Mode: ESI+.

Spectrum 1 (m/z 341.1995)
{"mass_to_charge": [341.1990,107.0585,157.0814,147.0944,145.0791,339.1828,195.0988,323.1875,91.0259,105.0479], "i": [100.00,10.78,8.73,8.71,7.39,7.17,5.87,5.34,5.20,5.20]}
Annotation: Losses from the precursor: H2O to 323.1875. Formula: undetermined. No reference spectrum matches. RT 178 s.

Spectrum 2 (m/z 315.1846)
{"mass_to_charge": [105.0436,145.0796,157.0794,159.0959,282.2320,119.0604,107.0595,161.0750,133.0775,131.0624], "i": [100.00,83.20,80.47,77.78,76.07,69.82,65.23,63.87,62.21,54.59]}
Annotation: Low-mass fragments fit 119.0604 C7H7N2+. Formula: undetermined. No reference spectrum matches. RT 184 s.

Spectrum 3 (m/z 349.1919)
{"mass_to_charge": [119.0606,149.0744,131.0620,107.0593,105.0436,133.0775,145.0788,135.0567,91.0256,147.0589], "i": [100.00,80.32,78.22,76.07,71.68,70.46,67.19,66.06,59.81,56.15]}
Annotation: Low-mass fragments fit 119.0606 C7H7N2+. Formula: undetermined. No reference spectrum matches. RT 174 s.

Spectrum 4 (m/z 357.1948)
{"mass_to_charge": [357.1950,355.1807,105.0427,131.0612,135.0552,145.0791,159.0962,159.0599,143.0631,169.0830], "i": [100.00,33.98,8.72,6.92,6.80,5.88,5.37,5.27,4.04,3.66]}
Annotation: Formula: undetermined. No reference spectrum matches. RT 171 s.

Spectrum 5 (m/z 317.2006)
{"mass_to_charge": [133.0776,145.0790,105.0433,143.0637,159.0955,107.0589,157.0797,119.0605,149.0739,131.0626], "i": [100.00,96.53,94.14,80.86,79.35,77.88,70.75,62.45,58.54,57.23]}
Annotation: Low-mass fragments fit 119.0605 C7H7N2+. Formula: undetermined. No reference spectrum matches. RT 182 s.

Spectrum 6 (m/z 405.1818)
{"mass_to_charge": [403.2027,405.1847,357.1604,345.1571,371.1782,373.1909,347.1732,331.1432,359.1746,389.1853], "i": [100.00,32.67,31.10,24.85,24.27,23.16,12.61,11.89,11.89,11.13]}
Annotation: Tentative composition C24H25N2O4+. This scan alone may not settle the call. RT 171 s.

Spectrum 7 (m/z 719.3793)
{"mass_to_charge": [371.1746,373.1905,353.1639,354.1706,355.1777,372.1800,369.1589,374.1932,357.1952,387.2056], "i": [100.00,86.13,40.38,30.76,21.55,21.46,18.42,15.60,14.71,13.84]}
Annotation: Formula candidates: C34H59N2O12S+ (score 0.25, explains 100%). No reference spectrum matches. RT 179 s.

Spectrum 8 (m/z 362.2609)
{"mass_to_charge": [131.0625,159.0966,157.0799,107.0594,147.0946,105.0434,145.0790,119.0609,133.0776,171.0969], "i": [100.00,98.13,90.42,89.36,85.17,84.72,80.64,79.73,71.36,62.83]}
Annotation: Low-mass fragments fit 119.0609 C7H7N2+. Formula: undetermined. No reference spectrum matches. RT 166 s.

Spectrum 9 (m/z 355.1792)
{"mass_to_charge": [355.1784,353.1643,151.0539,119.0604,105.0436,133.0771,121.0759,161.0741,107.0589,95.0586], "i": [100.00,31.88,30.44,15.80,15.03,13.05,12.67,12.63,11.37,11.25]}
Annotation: Low-mass fragments fit 119.0604 C7H7N2+. Formula: undetermined. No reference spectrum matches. RT 175 s.

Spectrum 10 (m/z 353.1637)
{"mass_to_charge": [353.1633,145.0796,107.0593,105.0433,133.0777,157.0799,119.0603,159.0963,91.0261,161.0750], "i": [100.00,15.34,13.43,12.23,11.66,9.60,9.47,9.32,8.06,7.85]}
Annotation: Low-mass fragments fit 119.0603 C7H7N2+. Formula: undetermined. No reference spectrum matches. RT 185 s.

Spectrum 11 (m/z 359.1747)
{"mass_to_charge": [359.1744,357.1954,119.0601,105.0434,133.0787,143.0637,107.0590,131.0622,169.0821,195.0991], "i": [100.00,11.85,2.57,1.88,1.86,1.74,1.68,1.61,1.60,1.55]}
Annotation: Low-mass fragments fit 119.0601 C7H7N2+. Formula: undetermined. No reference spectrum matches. RT 177 s.

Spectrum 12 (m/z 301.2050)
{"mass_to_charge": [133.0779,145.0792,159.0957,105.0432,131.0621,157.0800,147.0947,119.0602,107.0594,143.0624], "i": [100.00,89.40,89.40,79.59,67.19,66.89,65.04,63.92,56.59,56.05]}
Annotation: Formula: undetermined. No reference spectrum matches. RT 166 s.

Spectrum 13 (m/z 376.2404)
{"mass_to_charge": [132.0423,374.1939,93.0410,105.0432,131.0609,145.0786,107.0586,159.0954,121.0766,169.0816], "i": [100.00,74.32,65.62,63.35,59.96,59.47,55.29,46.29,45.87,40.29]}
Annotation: Formula: undetermined. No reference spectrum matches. RT 165 s.

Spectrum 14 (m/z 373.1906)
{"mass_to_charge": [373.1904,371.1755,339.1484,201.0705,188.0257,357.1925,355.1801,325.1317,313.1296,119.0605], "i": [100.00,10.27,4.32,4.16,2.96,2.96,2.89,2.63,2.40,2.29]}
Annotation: Losses from the precursor: H2O to 355.1801. Low-mass fragments fit 119.0605 C7H7N2+. Formula: undetermined. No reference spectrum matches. RT 168 s.

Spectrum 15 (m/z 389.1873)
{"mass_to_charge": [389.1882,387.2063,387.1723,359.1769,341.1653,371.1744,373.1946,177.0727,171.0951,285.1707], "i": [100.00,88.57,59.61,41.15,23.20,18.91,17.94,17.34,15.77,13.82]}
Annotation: Losses from the precursor: CH2O to 359.1769. Formula: undetermined. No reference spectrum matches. RT 184 s.

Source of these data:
Organism or sample type: Sarcophyton glaucum
Acquired on: maXis
Sample metadata: material: soft coral, dried; extract: dichloromethane-methanol (1:1); setting: marine, 5-30 m depth; method: C18 reverse phase, ESI positive, maXis
Title: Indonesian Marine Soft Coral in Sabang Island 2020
